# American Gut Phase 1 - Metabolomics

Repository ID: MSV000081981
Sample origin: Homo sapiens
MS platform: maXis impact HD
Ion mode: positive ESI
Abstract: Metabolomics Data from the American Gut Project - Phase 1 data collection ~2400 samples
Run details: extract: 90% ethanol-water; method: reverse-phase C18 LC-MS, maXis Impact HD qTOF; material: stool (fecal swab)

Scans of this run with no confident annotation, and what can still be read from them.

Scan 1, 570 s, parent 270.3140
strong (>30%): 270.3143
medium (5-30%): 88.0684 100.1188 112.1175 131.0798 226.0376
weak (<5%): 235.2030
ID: Ion formula probably C18H40N+. A better scan would help confirm this.

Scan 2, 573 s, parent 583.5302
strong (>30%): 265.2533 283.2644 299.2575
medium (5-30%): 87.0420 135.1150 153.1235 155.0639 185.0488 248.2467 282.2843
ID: Ion formula probably C36H71O5+.

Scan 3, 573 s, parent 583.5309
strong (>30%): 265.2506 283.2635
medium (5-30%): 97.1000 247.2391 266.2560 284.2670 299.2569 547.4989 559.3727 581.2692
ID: Composition C36H71O5+; not identified further. A better scan would help confirm this.

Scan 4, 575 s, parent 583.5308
strong (>30%): 265.2525 [C18H33O+] 283.2625 [C18H35O2+]
medium (5-30%): 149.1369 157.1227 [C9H17O2+] 163.1521 267.2596 284.2635 581.2881 581.3411 581.4800
ID: Ion C36H71O5+, likely [M+H]+ of C36H70O5; structure open. Confidence 0.83.
Structure candidates for C36H70O5 [M+H]+, most likely first: 0.27 12-(7-hydroxyoctadecanoyloxy)octadecanoic acid, CCCCCCCCCCCC(O)CCCCCC(=O)OC(CCCCCC)CCCCCCCCCCC(=O)O; 0.07 12-(12-hydroxyoctadecanoyloxy)octadecanoic acid, CCCCCCC(O)CCCCCCCCCCC(=O)OC(CCCCCC)CCCCCCCCCCC(=O)O; 0.66 not listed

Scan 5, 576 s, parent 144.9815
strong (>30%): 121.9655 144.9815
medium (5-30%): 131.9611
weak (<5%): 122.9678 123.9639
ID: Likely inorganic or metal-containing ion. Confidence 0.80.

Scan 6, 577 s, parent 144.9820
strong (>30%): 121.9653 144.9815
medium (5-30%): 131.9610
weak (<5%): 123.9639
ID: Likely inorganic or metal-containing ion. Confidence 0.80.

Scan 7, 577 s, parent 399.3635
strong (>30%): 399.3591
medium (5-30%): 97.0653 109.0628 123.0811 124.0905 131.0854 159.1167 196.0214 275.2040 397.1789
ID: Composition C28H47O+; not identified further. A better scan would help confirm this.

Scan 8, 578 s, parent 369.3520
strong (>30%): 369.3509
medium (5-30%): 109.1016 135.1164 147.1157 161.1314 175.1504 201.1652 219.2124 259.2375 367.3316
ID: Composition C27H45+; not identified further.

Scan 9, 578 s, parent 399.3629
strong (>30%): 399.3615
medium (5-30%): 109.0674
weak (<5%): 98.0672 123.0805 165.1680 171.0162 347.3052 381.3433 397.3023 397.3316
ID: Composition C28H47O+; not identified further. A better scan would help confirm this.

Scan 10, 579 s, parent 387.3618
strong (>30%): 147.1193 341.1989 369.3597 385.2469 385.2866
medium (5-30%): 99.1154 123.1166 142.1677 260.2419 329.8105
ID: Composition C27H47O+; not identified further. A better scan would help confirm this.

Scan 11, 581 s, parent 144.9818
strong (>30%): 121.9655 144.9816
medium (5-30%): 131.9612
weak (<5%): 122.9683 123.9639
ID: Likely inorganic or metal-containing ion. Confidence 0.80.

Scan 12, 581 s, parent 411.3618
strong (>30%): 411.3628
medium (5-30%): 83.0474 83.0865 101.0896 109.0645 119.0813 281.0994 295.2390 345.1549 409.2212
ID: Ion formula probably C29H47O+. A better scan would help confirm this.

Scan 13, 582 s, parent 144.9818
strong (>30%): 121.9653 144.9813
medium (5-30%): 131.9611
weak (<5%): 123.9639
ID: Likely inorganic or metal-containing ion. Confidence 0.80.

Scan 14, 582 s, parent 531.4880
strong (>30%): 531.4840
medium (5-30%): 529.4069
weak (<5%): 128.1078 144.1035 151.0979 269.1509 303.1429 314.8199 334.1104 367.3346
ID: Ion formula probably C32H64N2NaO2+. Another ion of the same compound would help confirm this.

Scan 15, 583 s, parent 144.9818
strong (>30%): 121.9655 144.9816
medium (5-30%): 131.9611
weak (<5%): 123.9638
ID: Likely inorganic or metal-containing ion. Confidence 0.80.

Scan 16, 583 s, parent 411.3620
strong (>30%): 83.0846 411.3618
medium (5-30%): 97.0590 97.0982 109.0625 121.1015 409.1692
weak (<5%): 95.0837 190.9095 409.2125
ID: Composition C29H47O+; not identified further. A better scan would help confirm this.

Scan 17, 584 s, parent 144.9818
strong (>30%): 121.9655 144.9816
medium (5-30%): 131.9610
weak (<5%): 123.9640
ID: Likely inorganic or metal-containing ion. Confidence 0.80.

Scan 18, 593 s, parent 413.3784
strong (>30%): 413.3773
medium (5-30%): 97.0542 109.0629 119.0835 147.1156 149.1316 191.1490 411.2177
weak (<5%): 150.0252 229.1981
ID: Ion formula probably C29H49O+.

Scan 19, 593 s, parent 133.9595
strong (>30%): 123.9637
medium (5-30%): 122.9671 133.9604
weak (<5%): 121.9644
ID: Likely inorganic or metal-containing ion. A better scan would help confirm this. Confidence 0.78.

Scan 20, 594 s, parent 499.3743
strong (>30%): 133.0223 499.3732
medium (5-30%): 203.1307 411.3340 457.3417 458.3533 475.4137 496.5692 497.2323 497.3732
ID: Formula: undetermined. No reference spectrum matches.

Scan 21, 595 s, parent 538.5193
strong (>30%): 264.2679 [C18H34N+] 520.5085 [C34H66NO2+ (H2O lost)]
medium (5-30%): 252.2696 265.2732 282.2809 502.5002 521.5159
weak (<5%): 283.2894 300.3071 503.5058
ID: Ion C34H68NO3+, likely [M+H]+ of C34H67NO3; structure open. Likely class: Sphingolipids. A better scan would help confirm this. Confidence 0.81.

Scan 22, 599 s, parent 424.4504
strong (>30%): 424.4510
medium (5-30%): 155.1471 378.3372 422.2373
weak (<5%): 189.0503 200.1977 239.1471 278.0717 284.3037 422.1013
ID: Ion formula probably C28H58NO+. A better scan would help confirm this.

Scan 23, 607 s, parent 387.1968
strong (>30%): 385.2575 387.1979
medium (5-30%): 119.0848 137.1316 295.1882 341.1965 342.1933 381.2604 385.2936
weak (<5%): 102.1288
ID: By mass alone: 137.1316 C10H17+, 119.0848 C9H11+. Formula: undetermined. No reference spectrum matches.

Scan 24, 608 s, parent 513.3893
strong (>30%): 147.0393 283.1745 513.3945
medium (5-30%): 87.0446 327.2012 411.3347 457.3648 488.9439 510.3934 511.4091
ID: Formula: undetermined. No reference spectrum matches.

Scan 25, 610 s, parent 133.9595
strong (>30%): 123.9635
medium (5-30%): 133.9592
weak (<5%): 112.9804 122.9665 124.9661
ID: Likely inorganic or metal-containing ion. A better scan would help confirm this. Confidence 0.73.

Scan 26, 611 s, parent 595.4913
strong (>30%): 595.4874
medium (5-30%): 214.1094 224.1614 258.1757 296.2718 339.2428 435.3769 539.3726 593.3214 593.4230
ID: Ion formula probably C36H67O6+. A better scan would help confirm this.

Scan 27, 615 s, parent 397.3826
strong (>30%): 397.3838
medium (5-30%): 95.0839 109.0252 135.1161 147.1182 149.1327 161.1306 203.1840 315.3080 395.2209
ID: By mass alone: 135.1161 C10H15+. Formula: undetermined. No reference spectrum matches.

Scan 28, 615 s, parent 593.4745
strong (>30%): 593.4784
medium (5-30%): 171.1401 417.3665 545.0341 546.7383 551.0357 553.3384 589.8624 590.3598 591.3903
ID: Ion formula probably C36H65O6+. A better scan would help confirm this.

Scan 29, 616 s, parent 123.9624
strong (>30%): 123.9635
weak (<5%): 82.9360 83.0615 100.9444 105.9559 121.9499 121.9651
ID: Likely inorganic or metal-containing ion. Confidence 0.80.

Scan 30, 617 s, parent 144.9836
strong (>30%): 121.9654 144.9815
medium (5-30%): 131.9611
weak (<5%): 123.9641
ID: Ion formula probably C5H2N2NaS+. A better scan would help confirm this. Much of the strong signal is not assigned to this ion.
